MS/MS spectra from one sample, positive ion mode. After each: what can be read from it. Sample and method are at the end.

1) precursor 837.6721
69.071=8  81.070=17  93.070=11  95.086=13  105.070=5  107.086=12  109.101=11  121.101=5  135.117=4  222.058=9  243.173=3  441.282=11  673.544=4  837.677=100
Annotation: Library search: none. No confident formula. Fragments with one fitting formula: 109.101 C8H13+, 107.086 C8H11+, 105.070 C8H9+, 95.086 C7H11+, 93.070 C7H9+, 81.070 C6H9+, 69.071 C5H9+. RT 613 s.

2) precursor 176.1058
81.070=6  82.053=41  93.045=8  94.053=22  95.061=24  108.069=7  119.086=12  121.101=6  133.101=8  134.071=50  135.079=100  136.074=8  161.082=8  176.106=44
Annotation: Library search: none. No confident formula. Fragments with one fitting formula: 134.071 C7H8N3+, 119.086 C9H11+, 81.070 C6H9+. RT 615 s.

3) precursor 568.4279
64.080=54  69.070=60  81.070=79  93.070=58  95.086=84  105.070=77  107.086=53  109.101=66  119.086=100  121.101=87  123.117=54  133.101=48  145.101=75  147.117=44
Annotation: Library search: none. No confident formula. Fragments with one fitting formula: 147.117 C11H15+, 145.101 C11H13+, 123.117 C9H15+, 119.086 C9H11+, 109.101 C8H13+, 107.086 C8H11+, 105.070 C8H9+, 95.086 C7H11+, 93.070 C7H9+, 81.070 C6H9+, 69.070 C5H9+. RT 615 s.

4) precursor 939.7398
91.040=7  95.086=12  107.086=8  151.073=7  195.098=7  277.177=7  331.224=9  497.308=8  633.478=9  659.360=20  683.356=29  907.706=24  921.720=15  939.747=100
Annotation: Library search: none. No confident formula. Fragments with one fitting formula: 107.086 C8H11+, 95.086 C7H11+, 91.040 C3H7O3+. RT 615 s.

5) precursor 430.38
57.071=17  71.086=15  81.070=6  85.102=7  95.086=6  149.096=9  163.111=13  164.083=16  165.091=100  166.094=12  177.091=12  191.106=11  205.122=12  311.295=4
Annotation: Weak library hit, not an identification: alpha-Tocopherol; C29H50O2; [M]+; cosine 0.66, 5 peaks. No confident formula. Fragments with one fitting formula: 163.111 C11H15O+, 149.096 C10H13O+, 95.086 C7H11+, 85.102 C6H13+, 81.070 C6H9+, 71.086 C5H11+. RT 613 s.

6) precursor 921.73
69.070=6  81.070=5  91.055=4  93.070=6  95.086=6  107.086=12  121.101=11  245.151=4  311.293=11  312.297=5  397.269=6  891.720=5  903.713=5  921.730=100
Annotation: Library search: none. No confident formula. Fragments with one fitting formula: 107.086 C8H11+, 95.086 C7H11+, 93.070 C7H9+, 91.055 C7H7+, 81.070 C6H9+, 69.070 C5H9+. Commonly read as 91.055 (benzyl or tropylium), though other structures fit. RT 616 s.

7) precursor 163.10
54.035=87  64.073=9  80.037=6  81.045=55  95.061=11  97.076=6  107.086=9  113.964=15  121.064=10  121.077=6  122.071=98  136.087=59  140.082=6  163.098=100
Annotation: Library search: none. No confident formula. Fragments with one fitting formula: 121.077 C7H9N2+, 107.086 C8H11+, 95.061 C5H7N2+, 81.045 C4H5N2+. RT 617 s.

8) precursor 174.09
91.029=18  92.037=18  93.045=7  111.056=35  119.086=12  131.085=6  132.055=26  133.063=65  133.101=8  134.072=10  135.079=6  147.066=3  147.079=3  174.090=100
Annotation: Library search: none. No confident formula. Fragments with one fitting formula: 147.066 C7H7N4+, 134.072 C7H8N3+, 132.055 C7H6N3+, 131.085 C10H11+, 119.086 C9H11+. RT 615 s.

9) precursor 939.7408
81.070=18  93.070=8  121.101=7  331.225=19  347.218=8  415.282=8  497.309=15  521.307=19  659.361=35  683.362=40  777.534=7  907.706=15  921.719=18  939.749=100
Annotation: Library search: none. No confident formula. Fragments with one fitting formula: 93.070 C7H9+, 81.070 C6H9+. RT 611 s.

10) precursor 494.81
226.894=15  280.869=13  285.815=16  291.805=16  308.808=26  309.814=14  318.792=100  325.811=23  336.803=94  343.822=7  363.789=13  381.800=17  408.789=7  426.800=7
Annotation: Reads as inorganic or metal-containing ion. Confidence 0.80. RT 614 s.

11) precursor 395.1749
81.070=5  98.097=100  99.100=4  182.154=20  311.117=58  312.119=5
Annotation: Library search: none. No confident formula. Fragments with one fitting formula: 98.097 C6H12N+. RT 615 s.

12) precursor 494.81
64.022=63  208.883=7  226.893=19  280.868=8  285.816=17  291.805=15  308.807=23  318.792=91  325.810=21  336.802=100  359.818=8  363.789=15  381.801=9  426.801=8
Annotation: Reads as inorganic or metal-containing ion. Confidence 0.80. RT 617 s.

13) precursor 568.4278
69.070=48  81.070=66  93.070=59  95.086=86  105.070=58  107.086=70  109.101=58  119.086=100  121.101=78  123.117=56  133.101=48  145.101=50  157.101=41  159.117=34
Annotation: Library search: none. No confident formula. Fragments with one fitting formula: 159.117 C12H15+, 157.101 C12H13+, 145.101 C11H13+, 123.117 C9H15+, 119.086 C9H11+, 109.101 C8H13+, 107.086 C8H11+, 105.070 C8H9+, 95.086 C7H11+, 93.070 C7H9+, 81.070 C6H9+, 69.070 C5H9+. RT 612 s.

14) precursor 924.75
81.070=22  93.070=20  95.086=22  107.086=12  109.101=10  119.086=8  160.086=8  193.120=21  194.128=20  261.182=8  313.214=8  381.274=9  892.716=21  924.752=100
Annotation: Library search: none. No confident formula. Fragments with one fitting formula: 119.086 C9H11+, 109.101 C8H13+, 107.086 C8H11+, 95.086 C7H11+, 93.070 C7H9+, 81.070 C6H9+. RT 612 s.

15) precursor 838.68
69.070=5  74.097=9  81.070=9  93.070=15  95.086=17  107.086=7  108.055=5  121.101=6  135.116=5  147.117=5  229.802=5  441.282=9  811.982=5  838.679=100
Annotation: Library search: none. No confident formula. Fragments with one fitting formula: 147.117 C11H15+, 107.086 C8H11+, 95.086 C7H11+, 93.070 C7H9+, 81.070 C6H9+, 74.097 C4H12N+, 69.070 C5H9+. RT 611 s.

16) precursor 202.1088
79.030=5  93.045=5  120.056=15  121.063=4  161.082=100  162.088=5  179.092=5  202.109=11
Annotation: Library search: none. No confident formula. Fragments with one fitting formula: 161.082 C8H9N4+, 120.056 C6H6N3+, 79.030 C4H3N2+. RT 612 s.

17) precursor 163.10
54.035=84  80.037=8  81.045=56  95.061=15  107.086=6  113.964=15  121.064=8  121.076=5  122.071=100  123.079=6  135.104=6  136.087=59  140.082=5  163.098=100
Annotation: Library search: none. No confident formula. Fragments with one fitting formula: 107.086 C8H11+, 95.061 C5H7N2+, 81.045 C4H5N2+. RT 613 s.

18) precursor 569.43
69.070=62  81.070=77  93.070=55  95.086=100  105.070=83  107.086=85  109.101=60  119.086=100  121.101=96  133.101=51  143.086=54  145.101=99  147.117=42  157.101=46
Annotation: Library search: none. No confident formula. Fragments with one fitting formula: 157.101 C12H13+, 147.117 C11H15+, 145.101 C11H13+, 143.086 C11H11+, 119.086 C9H11+, 109.101 C8H13+, 107.086 C8H11+, 105.070 C8H9+, 95.086 C7H11+, 93.070 C7H9+, 81.070 C6H9+, 69.070 C5H9+. RT 613 s.

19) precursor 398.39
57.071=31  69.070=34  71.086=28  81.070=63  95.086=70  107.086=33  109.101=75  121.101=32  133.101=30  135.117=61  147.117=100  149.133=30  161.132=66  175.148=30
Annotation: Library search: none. No confident formula. Fragments with one fitting formula: 161.132 C12H17+, 149.133 C11H17+, 147.117 C11H15+, 109.101 C8H13+, 107.086 C8H11+, 95.086 C7H11+, 81.070 C6H9+, 71.086 C5H11+, 69.070 C5H9+. RT 617 s.

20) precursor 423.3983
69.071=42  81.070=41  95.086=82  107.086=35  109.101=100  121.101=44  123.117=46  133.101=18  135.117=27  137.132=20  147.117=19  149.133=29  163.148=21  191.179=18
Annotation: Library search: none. No confident formula. Fragments with one fitting formula: 163.148 C12H19+, 149.133 C11H17+, 147.117 C11H15+, 137.132 C10H17+, 123.117 C9H15+, 109.101 C8H13+, 107.086 C8H11+, 95.086 C7H11+, 81.070 C6H9+. RT 619 s.

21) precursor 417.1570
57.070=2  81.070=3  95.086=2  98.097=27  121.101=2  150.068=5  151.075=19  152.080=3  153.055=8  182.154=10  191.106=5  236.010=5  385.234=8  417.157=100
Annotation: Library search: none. No confident formula. Fragments with one fitting formula: 153.055 C8H9O3+, 98.097 C6H12N+, 95.086 C7H11+, 81.070 C6H9+, 57.070 C4H9+. RT 617 s.

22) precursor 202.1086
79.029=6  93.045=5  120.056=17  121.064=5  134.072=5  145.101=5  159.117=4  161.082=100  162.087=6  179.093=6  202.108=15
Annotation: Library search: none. No confident formula. Fragments with one fitting formula: 161.082 C8H9N4+, 120.056 C6H6N3+, 93.045 C5H5N2+, 79.029 C4H3N2+. RT 619 s.

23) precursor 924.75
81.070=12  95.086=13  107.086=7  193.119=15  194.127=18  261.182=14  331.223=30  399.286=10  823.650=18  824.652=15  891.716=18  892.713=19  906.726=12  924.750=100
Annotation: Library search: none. No confident formula. Fragments with one fitting formula: 107.086 C8H11+, 95.086 C7H11+, 81.070 C6H9+. RT 616 s.

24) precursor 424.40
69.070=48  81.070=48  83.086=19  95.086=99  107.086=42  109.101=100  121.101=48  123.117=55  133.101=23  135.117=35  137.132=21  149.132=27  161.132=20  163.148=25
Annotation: Tentative composition C31H51+. The selected precursor is its M+1 isotope peak. Confidence 0.83. RT 618 s.

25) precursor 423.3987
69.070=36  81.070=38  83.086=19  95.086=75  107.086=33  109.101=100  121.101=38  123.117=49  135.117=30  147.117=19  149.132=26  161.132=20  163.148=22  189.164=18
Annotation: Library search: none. No confident formula. Fragments with one fitting formula: 149.132 C11H17+, 147.117 C11H15+, 123.117 C9H15+, 109.101 C8H13+, 107.086 C8H11+, 95.086 C7H11+, 83.086 C6H11+, 81.070 C6H9+, 69.070 C5H9+. RT 612 s.

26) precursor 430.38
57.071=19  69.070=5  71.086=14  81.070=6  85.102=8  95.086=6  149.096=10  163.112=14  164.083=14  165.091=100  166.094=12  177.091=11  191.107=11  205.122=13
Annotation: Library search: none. No confident formula. Fragments with one fitting formula: 163.112 C11H15O+, 149.096 C10H13O+, 95.086 C7H11+, 85.102 C6H13+, 81.070 C6H9+, 71.086 C5H11+, 69.070 C5H9+. RT 616 s.

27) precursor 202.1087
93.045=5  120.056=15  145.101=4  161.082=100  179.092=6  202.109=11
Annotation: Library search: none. No confident formula. Fragments with one fitting formula: 161.082 C8H9N4+, 120.056 C6H6N3+. RT 615 s.

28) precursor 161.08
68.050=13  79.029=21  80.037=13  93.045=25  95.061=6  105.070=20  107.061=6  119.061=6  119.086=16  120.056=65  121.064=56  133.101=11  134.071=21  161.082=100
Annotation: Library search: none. No confident formula. Fragments with one fitting formula: 107.061 C6H7N2+, 95.061 C5H7N2+, 93.045 C5H5N2+, 79.029 C4H3N2+, 68.050 C4H6N+. RT 619 s.

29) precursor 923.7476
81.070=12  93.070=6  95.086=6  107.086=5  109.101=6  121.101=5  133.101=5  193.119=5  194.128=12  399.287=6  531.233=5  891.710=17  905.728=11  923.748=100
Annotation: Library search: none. No confident formula. Fragments with one fitting formula: 109.101 C8H13+, 107.086 C8H11+, 95.086 C7H11+, 93.070 C7H9+, 81.070 C6H9+. RT 614 s.

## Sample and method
Sample origin: Euphorbiaceae
Mass spectrometer: Q-Exactive Plus
Preparation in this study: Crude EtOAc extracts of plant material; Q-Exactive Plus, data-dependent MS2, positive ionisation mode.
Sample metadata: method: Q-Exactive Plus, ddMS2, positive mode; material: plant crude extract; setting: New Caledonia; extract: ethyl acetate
Data set: New Caledonian Euphorbiaceae part1
